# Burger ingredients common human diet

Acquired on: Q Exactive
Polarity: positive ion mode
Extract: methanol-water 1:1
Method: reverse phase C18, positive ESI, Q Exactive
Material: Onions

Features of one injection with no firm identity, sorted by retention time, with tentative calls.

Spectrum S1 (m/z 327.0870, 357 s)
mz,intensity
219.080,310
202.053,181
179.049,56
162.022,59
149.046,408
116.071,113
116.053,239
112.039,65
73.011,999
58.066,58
Ion C11H23N2O3S3+, likely [M+H]+ of C11H22N2O3S3; structure open.
Structure candidates for C11H22N2O3S3 [M+H]+, most likely first: CCCSSC(CC)SCC(N)C(=O)NCC(=O)O (in silico) 0.16; something else 0.84
Peak assignments: 58.066 C3H8N+; 73.011 C3H5S+; 112.039 C5H6NO2+; 116.053 C5H10NS+; 116.071 C5H10NO2+; 149.046 C6H13S2+; 162.022 C5H8NO3S+; 179.049 C5H11N2O3S+; 202.053 C8H12NO3S+; 219.080 C8H15N2O3S+

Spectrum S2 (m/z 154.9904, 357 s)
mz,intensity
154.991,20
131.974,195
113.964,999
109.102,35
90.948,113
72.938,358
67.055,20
Likely inorganic or metal-containing ion.

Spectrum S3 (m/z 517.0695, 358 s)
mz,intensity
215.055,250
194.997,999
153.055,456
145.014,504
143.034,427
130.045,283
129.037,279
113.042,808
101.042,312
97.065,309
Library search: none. No formula scored well. Fragments with one fitting formula: 153.055 C8H9O3+, 143.034 C6H7O4+, 97.065 C6H9O+.

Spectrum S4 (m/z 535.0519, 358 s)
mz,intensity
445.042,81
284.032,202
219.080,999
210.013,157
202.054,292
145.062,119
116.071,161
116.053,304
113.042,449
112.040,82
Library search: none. No formula scored well. Fragments with one fitting formula: 116.071 C5H10NO2+, 112.040 C5H6NO2+.

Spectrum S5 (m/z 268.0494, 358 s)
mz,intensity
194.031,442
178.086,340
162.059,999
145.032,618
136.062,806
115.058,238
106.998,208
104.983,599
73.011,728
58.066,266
Ion C9H18NO2S3+, likely [M+H]+ of C9H17NO2S3; structure open. Class: Carboxylic acids and derivatives. A better scan would help confirm this.
Structure candidates for C9H17NO2S3 [M+H]+, most likely first: C=CCSSC(CC)SCC(N)C(=O)O (in silico) 0.14; something else 0.86
Peak assignments: 58.066 C3H8N+; 73.011 C3H5S+; 104.983 C3H5S2+; 106.998 C3H7S2+; 115.058 C6H11S+; 145.032 C6H9O2S+; 162.059 C6H12NO2S+; 194.031 C6H12NO2S2+

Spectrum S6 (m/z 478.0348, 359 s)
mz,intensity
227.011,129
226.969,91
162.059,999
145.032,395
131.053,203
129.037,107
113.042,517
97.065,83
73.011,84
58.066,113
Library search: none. No formula scored well. Fragments with one fitting formula: 97.065 C6H9O+, 58.066 C3H8N+.

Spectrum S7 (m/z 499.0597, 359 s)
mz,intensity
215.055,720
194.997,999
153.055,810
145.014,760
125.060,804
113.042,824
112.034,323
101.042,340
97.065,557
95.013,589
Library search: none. No formula scored well. Fragments with one fitting formula: 153.055 C8H9O3+, 125.060 C7H9O2+, 97.065 C6H9O+, 95.013 C5H3O2+.

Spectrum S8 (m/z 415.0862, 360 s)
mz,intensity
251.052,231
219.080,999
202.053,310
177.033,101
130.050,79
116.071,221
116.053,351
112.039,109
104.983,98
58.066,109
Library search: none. No formula scored well. Fragments with one fitting formula: 130.050 C5H8NO3+, 116.071 C5H10NO2+, 112.039 C5H6NO2+, 58.066 C3H8N+.
